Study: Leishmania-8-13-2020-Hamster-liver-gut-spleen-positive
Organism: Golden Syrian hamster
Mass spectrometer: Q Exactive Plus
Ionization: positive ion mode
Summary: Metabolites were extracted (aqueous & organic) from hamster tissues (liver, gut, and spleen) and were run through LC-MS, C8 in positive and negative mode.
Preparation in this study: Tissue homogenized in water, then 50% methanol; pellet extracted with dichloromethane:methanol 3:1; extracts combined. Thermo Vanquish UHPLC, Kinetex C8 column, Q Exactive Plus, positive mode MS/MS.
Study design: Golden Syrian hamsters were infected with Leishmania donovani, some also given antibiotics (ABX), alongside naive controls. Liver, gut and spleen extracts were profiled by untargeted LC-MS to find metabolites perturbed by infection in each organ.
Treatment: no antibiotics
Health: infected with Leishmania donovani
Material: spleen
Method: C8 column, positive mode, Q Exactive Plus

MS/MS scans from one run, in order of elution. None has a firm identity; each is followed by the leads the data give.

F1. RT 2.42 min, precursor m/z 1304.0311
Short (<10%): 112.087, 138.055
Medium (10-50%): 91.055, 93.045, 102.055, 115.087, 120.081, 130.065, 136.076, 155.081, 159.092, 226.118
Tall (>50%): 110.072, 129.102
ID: Fragments with one fitting formula: 159.092 C10H11N2+, 130.065 C9H8N+, 120.081 C8H10N+, 115.087 C5H11N2O+, 102.055 C4H8NO2+, 93.045 C5H5N2+, 91.055 C7H7+. Possible markers: 120.081 (phenylalanine immonium).

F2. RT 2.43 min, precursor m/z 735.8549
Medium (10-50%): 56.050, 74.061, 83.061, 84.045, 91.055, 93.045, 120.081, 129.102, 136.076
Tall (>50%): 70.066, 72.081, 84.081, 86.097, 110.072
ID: Fragments with one fitting formula: 120.081 C8H10N+, 110.072 C5H8N3+, 93.045 C5H5N2+, 91.055 C7H7+, 86.097 C5H12N+, 84.081 C5H10N+, 84.045 C4H6NO+, 83.061 C4H7N2+, 74.061 C3H8NO+, 72.081 C4H10N+, 70.066 C4H8N+, 56.050 C3H6N+. Possible markers: 120.081 (phenylalanine immonium), 110.072 (histidine immonium), 86.097 (leucine or isoleucine immonium).

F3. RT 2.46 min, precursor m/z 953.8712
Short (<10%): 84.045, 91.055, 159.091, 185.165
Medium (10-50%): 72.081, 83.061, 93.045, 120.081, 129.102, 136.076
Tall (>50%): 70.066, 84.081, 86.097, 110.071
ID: Fragments with one fitting formula: 159.091 C10H11N2+, 120.081 C8H10N+, 110.071 C5H8N3+, 93.045 C5H5N2+, 91.055 C7H7+, 86.097 C5H12N+, 84.081 C5H10N+, 84.045 C4H6NO+, 83.061 C4H7N2+, 72.081 C4H10N+, 70.066 C4H8N+. Possible markers: 120.081 (phenylalanine immonium), 110.071 (histidine immonium), 86.097 (leucine or isoleucine immonium).
